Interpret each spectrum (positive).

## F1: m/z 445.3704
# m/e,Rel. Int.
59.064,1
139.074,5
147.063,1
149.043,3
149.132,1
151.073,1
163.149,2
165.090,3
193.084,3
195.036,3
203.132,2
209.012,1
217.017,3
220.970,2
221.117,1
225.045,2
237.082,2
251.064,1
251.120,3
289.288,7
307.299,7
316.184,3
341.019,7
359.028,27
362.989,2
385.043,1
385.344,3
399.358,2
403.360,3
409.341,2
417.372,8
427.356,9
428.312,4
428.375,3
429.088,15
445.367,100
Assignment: Likely siloxane background ion. RT = 12.5 min

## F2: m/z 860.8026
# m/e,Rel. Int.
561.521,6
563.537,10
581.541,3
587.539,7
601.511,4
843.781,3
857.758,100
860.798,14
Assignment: The ion is C55H106NO5+. Some main peaks are unassigned, so the spectrum may be mixed. RT = 10.8 min

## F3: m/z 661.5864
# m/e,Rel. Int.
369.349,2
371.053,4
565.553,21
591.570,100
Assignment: Likely inorganic or metal-containing ion. RT = 11.2 min

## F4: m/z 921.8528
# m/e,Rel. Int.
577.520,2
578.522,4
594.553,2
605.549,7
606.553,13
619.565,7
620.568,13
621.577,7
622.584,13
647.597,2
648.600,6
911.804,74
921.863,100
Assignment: Best ion formula, uncertain: C57H113N2O6+. This ion alone may not settle the call. RT = 11.0 min

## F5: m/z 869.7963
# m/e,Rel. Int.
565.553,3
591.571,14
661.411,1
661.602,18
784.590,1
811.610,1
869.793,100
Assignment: Best ion formula, uncertain: C55H106NaO5+. This ion alone may not settle the call. RT = 11.2 min

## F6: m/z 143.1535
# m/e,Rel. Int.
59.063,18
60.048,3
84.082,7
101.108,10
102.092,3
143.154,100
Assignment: Best ion formula, uncertain: C8H19N2+. A better scan would help confirm this. RT = 13.0 min

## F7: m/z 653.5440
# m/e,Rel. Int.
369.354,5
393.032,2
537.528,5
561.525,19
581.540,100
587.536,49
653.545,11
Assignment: Likely inorganic or metal-containing ion. RT = 10.8 min

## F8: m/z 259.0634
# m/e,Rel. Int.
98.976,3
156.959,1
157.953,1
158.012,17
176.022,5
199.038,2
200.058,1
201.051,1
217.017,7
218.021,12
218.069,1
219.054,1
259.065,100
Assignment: Probably not a sample metabolite as such: iron adduct ion, FeC13H17NO+. RT = 11.0 min

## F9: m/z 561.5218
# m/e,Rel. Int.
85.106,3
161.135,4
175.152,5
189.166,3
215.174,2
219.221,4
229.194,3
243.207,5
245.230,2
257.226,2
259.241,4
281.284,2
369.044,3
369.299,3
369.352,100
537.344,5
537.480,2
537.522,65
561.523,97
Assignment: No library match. Candidate ion formulas, none certain: C37H69O3+, score 0.24. RT = 10.8 min

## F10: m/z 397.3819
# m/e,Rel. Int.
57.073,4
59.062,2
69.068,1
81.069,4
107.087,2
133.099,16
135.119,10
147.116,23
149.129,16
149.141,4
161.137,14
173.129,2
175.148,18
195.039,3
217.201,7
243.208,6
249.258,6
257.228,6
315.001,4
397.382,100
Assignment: Best ion formula, uncertain: C29H49+. RT = 10.8 min

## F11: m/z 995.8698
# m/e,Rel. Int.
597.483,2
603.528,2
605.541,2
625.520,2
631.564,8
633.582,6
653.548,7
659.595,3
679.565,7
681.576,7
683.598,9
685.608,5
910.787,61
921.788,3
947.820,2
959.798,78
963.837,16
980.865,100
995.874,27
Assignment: Best ion formula, uncertain: C63H115N2O6+. This ion alone may not settle the call. RT = 10.8 min

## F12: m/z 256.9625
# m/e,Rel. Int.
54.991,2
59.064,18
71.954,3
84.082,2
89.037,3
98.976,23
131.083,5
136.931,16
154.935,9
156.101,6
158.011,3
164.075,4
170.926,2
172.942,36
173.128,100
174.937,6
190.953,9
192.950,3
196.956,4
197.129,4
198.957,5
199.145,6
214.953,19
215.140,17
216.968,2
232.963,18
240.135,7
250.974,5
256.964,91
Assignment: Likely inorganic or metal-containing ion. RT = 13.2 min

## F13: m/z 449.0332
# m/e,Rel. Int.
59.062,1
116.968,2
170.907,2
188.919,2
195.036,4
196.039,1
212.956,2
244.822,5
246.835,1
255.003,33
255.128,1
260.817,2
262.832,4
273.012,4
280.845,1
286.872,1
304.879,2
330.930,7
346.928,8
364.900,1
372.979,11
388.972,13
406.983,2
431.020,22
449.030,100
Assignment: Likely inorganic or metal-containing ion. RT = 12.9 min

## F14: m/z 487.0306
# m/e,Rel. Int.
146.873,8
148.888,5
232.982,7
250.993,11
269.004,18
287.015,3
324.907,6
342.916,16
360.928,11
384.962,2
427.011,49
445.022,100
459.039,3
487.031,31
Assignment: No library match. Formula: undetermined. Neutral losses: C2H2O to 445.022, C2H4O2 to 427.011. RT = 12.5 min

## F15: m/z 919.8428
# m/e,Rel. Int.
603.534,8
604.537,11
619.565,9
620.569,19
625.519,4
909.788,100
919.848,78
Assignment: Best ion formula, uncertain: C57H111N2O6+. This ion alone may not settle the call. RT = 10.8 min

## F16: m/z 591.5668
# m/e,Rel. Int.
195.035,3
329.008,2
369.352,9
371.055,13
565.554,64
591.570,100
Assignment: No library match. Candidate ion formulas, none certain: C39H75O3+, score 0.20. RT = 11.2 min

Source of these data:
Source: Rattus norvegicus
Preparation in this study: Lipid extraction from supraspinatus muscle.
Sample: time: 0 days after surgery; health: rotator cuff tear; setting: right shoulder; material: supraspinatus muscle
Title: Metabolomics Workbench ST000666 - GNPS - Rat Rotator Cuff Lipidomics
